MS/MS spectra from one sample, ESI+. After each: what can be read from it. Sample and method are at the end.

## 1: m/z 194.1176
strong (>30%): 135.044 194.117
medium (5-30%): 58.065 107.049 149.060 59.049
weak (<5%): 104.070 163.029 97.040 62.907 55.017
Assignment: Tentatively (4-carboxyphenyl)methyl-trimethylazanium, C[N+](C)(C)Cc1ccc(C(=O)O)cc1 (C11H16NO2, [M]+). Eluted at 8.4 min.
Structure candidates for C11H16NO2 [M]+, most likely first: (4-carboxyphenyl)methyl-trimethylazanium, C[N+](C)(C)Cc1ccc(C(=O)O)cc1 (0.56) | (3-carboxyphenyl)methyl-trimethylazanium, C[N+](C)(C)Cc1cccc(C(=O)O)c1 (0.06) | other (0.38)
Peaks: 194.117 C11H16NO2+ (precursor) | 149.060 C9H9O2+ loss of C2H7N | 135.044 C8H7O2+ loss of C3H9N | 107.049 C7H7O+ loss of C4H9NO | 59.049 C3H7O+ | 58.065 C3H8N+

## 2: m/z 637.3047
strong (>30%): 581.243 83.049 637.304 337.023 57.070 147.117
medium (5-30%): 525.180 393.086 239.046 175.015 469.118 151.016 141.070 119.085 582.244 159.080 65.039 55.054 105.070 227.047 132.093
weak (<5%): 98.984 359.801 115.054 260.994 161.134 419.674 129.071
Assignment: Tentative composition C33H51O8P2+. Eluted at 8.5 min.
Structure candidates for C33H50O8P2 [M+H]+, most likely first: CC(C)(C)c1ccc(OP2(=O)OCC3(CO2)COP(=O)(Oc2ccc(C(C)(C)C)cc2C(C)(C)C)OC3)c(C(C)(C)C)c1 (0.49) | other (0.51)
Peaks: 637.304 C33H51O8P2+ (precursor) | 581.243 C29H43O8P2+ loss of C4H8 | 525.180 C25H35O8P2+ | 469.118 C21H27O8P2+ | 393.086 C15H23O8P2+ | 337.023 C11H15O8P2+ | 239.046 C11H12O4P+ | 227.047 C10H12O4P+ | 175.015 C6H8O4P+ | 159.080 C11H11O+ | 151.016 C4H8O4P+ | 147.117 C11H15+ | 141.070 C11H9+ | 119.085 C9H11+ | 115.054 C9H7+ | 105.070 C8H9+ | 98.984 H4O4P+ | 83.049 C5H7O+ | 65.039 C5H5+ | 57.070 C4H9+ | 55.054 C4H7+

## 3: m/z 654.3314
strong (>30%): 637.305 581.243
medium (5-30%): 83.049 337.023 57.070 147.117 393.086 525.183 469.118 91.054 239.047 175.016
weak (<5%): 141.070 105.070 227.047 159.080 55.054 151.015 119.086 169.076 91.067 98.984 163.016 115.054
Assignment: Tentatively CC(C)(C)c1ccc(OP2(=O)OCC3(CO2)COP(=O)(Oc2ccc(C(C)(C)C)cc2C(C)(C)C)OC3)c(C(C)(C)C)c1 (C33H50O8P2, [M+NH4]+). Eluted at 8.5 min.
Structure candidates for C33H50O8P2 [M+NH4]+, most likely first: CC(C)(C)c1ccc(OP2(=O)OCC3(CO2)COP(=O)(Oc2ccc(C(C)(C)C)cc2C(C)(C)C)OC3)c(C(C)(C)C)c1 (0.51) | other (0.49)
Peaks: 637.305 C33H51O8P2+ loss of NH3 | 581.243 C29H43O8P2+ loss of C4H11N | 469.118 C21H27O8P2+ | 393.086 C15H23O8P2+ | 337.023 C11H15O8P2+ | 239.047 C11H12O4P+ | 175.016 C6H8O4P+ | 147.117 C11H15+ | 91.054 C7H7+ | 83.049 C5H7O+ | 57.070 C4H9+

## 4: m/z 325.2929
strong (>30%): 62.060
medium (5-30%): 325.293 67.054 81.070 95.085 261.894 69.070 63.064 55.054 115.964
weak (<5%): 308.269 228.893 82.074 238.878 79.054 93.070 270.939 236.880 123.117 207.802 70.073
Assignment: [M+H]+ of NAE 18:2, C20H37NO2. The selected precursor is its M+1 isotope peak. Eluted at 8.4 min.

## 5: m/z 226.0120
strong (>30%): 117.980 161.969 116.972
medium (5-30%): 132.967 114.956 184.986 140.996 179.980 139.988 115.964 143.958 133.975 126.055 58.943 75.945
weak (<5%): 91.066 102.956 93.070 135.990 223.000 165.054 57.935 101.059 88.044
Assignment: Likely inorganic or metal-containing ion. Eluted at 8.5 min.

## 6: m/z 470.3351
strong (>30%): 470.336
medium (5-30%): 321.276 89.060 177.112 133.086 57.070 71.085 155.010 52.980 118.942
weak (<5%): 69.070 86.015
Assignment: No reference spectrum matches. Formula: undetermined. Fragments with one fitting formula: 89.060 C4H9O2+, 71.085 C5H11+, 69.070 C5H9+, 57.070 C4H9+. Commonly read as 89.060 (polyethylene glycol unit), though other structures fit. Eluted at 8.3 min.

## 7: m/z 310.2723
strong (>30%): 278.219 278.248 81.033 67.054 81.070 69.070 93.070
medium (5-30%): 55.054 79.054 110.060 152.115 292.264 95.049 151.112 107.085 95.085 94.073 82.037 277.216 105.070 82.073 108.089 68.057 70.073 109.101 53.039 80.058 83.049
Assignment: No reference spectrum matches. Formula: undetermined. Fragments with one fitting formula: 151.112 C10H15O+, 110.060 C6H8NO+, 109.101 C8H13+, 107.085 C8H11+, 105.070 C8H9+, 95.085 C7H11+, 95.049 C6H7O+, 93.070 C7H9+, 83.049 C5H7O+, 81.070 C6H9+, 81.033 C5H5O+, 79.054 C6H7+, 69.070 C5H9+, 67.054 C5H7+, 55.054 C4H7+, 53.039 C4H5+. Eluted at 8.2 min.

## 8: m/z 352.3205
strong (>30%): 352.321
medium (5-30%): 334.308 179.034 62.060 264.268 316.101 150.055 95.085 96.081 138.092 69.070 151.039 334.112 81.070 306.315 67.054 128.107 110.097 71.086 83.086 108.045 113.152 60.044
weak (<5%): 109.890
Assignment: Tentative composition C22H42NO2+. Eluted at 8.5 min.
Peaks: 352.321 C22H42NO2+ (precursor) | 306.315 C21H40N+ loss of CH2O2 | 264.268 C18H34N+ loss of C4H8O2 | 138.092 C8H12NO+ | 128.107 C7H14NO+ | 110.097 C7H12N+ | 108.045 C6H6NO+ | 96.081 C6H10N+ | 95.085 C7H11+ | 83.086 C6H11+ | 81.070 C6H9+ | 71.086 C5H11+ | 69.070 C5H9+ | 67.054 C5H7+ | 62.060 C2H8NO+ | 60.044 C2H6NO+

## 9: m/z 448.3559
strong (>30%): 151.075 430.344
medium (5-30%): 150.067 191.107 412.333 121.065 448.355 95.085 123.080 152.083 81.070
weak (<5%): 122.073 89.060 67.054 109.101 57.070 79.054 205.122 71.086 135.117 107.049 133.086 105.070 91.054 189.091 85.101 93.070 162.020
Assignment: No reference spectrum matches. Formula: undetermined. Fragments with one fitting formula: 151.075 C9H11O2+, 123.080 C8H11O+, 121.065 C8H9O+, 95.085 C7H11+, 81.070 C6H9+. Eluted at 8.3 min.

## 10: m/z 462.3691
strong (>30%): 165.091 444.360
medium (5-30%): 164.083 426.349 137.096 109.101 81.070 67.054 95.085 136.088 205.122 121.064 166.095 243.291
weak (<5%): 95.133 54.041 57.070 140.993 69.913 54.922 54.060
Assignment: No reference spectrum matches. Formula candidates: C27H48N3O3+ (score 0.89, explains 71%); C25H53NO4P+ (score 0.10, explains 78%). If right, neutral C27H47N3O3, [M+H]+. Under C27H48N3O3+: fragment formulas: 444.360 C27H46N3O2+, 205.122 C13H17O2+, 165.091 C10H13O2+, 137.096 C9H13O+, 121.064 C8H9O+, 109.101 C8H13+, 95.085 C7H11+, 81.070 C6H9+, 67.054 C5H7+, 57.070 C4H9+. Eluted at 8.6 min.

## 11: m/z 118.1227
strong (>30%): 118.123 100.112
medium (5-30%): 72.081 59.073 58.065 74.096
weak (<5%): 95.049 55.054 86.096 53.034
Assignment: Tentatively N,N-Diethylethanolamine, CCN(CC)CCO (C6H15NO, [M+H]+). Likely class: Organonitrogen compounds. Eluted at 8.5 min.
Structure candidates for C6H15NO [M+H]+, most likely first: N,N-Diethylethanolamine, CCN(CC)CCO (0.60) | other (0.40)
Peaks: 118.123 C6H16NO+ (precursor) | 100.112 C6H14N+ loss of H2O | 86.096 C5H12N+ loss of CH4O | 74.096 C4H12N+ loss of C2H4O | 72.081 C4H10N+ loss of C2H6O | 58.065 C3H8N+ loss of C3H8O | 55.054 C4H7+ loss of C2H9NO

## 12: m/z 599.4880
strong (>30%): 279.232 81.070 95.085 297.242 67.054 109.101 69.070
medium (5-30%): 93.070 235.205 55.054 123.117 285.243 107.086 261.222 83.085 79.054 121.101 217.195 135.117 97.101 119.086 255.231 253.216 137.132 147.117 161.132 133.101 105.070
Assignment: Tentative composition C35H67O7+. Eluted at 8.4 min.
Peaks: 297.242 C18H33O3+ | 285.243 C17H33O3+ | 279.232 C18H31O2+ | 261.222 C18H29O+ | 255.231 C16H31O2+ | 253.216 C16H29O2+ | 235.205 C16H27O+ | 217.195 C16H25+ | 161.132 C12H17+ | 147.117 C11H15+ | 137.132 C10H17+ | 135.117 C10H15+ | 133.101 C10H13+ | 123.117 C9H15+ | 121.101 C9H13+ | 119.086 C9H11+ | 109.101 C8H13+ | 107.086 C8H11+ | 105.070 C8H9+ | 97.101 C7H13+ | 95.085 C7H11+ | 93.070 C7H9+ | 83.085 C6H11+ | 81.070 C6H9+ | 79.054 C6H7+ | 69.070 C5H9+ | 67.054 C5H7+ | 55.054 C4H7+

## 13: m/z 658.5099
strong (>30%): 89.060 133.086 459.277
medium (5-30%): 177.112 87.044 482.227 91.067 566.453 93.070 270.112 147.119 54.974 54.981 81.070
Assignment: Likely formula C33H68O11 ([M+NH4]+, ion C33H72NO11+). Eluted at 8.4 min.
Structure candidates for C33H68O11 [M+NH4]+, most likely first: C13-Alcohol-10-ethoxylate, CCCCCCCCCCCCCOCCOCCOCCOCCOCCOCCOCCOCCOCCOCCO (0.23) | CCCCCCCCCCCC(C)OCCOCCOCCOCCOCCOCCOCCOCCOCCOCCO (0.20) | CC(C)CCCCCCCCCCOCCOCCOCCOCCOCCOCCOCCOCCOCCOCCO (0.05) | other (0.52)
Peaks: 177.112 C8H17O4+ | 133.086 C6H13O3+ | 93.070 C7H9+ | 89.060 C4H9O2+ | 87.044 C4H7O2+ | 81.070 C6H9+

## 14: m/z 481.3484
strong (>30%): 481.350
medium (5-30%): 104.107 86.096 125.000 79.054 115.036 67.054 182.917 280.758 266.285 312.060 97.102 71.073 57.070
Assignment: Likely the lipid LPC O-16:1 (C24H50NO6P, [M+H]+). The selected precursor is its M+1 isotope peak. Eluted at 8.3 min.

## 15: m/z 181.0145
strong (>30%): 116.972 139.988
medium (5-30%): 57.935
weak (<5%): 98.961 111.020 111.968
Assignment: Likely inorganic or metal-containing ion. Eluted at 8.3 min.

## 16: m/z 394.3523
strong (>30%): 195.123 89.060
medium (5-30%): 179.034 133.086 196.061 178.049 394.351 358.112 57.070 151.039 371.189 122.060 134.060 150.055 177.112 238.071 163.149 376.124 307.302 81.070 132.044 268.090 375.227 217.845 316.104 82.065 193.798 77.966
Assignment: Likely formula C21H44O5 ([M+NH4]+, ion C21H48NO5+). Likely class: Organooxygen compounds. This scan alone may not settle the call. Eluted at 8.4 min.
Structure candidates for C21H44O5 [M+NH4]+, most likely first: 2-[2-[2-(2-tridecoxyethoxy)ethoxy]ethoxy]ethanol, CCCCCCCCCCCCCOCCOCCOCCOCCO (0.14) | CCCCCCCCCCCC(C)OCCOCCOCCOCCO (in silico) (0.03) | other (0.83)
Peaks: 394.351 C21H48NO5+ (precursor) | 195.123 C8H19O5+ | 163.149 C12H19+ | 81.070 C6H9+ | 57.070 C4H9+

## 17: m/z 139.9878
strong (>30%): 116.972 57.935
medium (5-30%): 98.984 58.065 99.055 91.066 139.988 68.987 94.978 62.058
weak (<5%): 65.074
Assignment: Likely inorganic or metal-containing ion. Eluted at 8.6 min.

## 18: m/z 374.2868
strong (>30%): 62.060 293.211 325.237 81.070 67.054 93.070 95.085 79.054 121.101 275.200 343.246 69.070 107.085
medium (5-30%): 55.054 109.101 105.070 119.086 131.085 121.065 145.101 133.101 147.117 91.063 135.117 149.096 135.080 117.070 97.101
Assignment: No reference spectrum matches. Formula: undetermined. Fragments with one fitting formula: 149.096 C10H13O+, 147.117 C11H15+, 145.101 C11H13+, 135.117 C10H15+, 135.080 C9H11O+, 133.101 C10H13+, 131.085 C10H11+, 121.101 C9H13+, 121.065 C8H9O+, 119.086 C9H11+, 117.070 C9H9+, 109.101 C8H13+, 107.085 C8H11+, 105.070 C8H9+, 97.101 C7H13+, 95.085 C7H11+, 93.070 C7H9+, 81.070 C6H9+, 79.054 C6H7+, 69.070 C5H9+, 67.054 C5H7+, 62.060 C2H8NO+, 55.054 C4H7+. Eluted at 8.2 min.

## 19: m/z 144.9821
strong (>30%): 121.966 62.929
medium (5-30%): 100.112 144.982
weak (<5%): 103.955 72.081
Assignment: Likely inorganic or metal-containing ion. This scan alone may not settle the call. Eluted at 8.6 min.

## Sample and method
Species: Mus musculus
Mass spectrometer: Q Exactive
Study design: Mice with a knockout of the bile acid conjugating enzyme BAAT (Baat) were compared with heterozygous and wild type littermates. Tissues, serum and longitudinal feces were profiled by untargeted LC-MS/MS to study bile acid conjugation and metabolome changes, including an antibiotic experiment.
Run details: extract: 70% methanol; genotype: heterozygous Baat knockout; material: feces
Data set: BAAT knockout mouse metabolome
Repository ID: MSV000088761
